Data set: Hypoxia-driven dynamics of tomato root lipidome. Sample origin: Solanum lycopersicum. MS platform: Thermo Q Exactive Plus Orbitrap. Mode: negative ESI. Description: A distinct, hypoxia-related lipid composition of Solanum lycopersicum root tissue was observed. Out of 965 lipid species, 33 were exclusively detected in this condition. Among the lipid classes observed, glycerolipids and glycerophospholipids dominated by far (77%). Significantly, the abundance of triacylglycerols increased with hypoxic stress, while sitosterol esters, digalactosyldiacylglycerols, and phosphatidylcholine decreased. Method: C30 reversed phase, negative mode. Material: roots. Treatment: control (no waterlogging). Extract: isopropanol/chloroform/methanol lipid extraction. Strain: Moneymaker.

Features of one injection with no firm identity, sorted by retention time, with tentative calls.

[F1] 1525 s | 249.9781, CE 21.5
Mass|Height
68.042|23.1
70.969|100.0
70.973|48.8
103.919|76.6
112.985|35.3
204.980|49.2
Reads as inorganic or metal-containing ion. The spectrum may be mixed.

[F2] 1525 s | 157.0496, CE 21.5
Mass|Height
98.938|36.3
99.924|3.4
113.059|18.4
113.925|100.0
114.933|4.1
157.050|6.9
Reads as inorganic or metal-containing ion. The spectrum may be mixed.

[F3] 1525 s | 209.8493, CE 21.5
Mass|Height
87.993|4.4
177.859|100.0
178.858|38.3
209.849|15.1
Reads as inorganic or metal-containing ion. This scan alone may not settle the call.

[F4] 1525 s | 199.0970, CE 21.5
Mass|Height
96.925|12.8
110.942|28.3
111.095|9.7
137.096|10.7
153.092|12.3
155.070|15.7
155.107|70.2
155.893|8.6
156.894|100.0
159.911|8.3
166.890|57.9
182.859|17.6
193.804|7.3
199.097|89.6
Losses from the precursor: CO2 to 155.107. No formula scored well. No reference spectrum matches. The spectrum may be mixed.

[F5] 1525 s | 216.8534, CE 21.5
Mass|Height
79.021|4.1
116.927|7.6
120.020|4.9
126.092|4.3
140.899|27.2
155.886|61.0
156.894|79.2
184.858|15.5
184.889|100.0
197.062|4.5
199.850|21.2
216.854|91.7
Reads as inorganic or metal-containing ion. The spectrum may be mixed.

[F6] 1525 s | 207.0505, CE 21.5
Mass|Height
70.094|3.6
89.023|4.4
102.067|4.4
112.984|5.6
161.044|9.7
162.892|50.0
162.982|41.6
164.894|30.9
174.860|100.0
Reads as inorganic or metal-containing ion. The spectrum may be mixed.

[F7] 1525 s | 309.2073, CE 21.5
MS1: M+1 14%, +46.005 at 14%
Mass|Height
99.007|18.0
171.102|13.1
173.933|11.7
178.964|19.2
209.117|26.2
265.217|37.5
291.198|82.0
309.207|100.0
Ion C18H29O4-, likely [M-H]- of C18H30O4; structure open.

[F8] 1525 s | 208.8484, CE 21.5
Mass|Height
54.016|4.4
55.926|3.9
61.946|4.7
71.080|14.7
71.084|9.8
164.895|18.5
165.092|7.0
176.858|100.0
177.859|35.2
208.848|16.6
Reads as inorganic or metal-containing ion.

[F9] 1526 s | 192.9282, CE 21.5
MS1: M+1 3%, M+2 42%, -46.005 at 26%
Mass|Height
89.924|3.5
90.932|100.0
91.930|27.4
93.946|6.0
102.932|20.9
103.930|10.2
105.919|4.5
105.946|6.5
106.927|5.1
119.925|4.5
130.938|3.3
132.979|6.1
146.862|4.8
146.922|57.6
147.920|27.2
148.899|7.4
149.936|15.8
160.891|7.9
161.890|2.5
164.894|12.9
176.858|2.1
Reads as inorganic or metal-containing ion.

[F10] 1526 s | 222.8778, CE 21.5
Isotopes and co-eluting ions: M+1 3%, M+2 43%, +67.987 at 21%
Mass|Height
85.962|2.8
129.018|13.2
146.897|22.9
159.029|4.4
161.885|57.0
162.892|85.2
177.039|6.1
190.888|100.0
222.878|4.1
Reads as inorganic or metal-containing ion.

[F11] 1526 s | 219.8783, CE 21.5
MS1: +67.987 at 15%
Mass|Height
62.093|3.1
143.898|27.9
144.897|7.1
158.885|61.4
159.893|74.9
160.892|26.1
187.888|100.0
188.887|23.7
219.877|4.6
Reads as inorganic or metal-containing ion.

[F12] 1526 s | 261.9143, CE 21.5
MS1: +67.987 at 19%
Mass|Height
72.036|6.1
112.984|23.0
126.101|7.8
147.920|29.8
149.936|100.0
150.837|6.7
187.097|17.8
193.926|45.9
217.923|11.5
Reads as inorganic or metal-containing ion.

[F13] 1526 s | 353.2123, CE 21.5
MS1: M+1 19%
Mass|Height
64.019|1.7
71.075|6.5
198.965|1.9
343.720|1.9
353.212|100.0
Tentative composition C23H29O3-. This scan alone may not settle the call.

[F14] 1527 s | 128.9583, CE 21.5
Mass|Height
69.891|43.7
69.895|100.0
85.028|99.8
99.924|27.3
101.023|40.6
Reads as inorganic or metal-containing ion. This scan alone may not settle the call. The spectrum may be mixed.

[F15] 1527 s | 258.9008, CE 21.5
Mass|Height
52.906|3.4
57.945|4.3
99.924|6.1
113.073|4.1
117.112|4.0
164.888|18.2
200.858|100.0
Reads as inorganic or metal-containing ion. This scan alone may not settle the call.

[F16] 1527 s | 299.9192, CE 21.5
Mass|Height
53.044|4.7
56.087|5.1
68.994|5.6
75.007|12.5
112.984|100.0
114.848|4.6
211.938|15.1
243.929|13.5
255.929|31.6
Reads as inorganic or metal-containing ion.
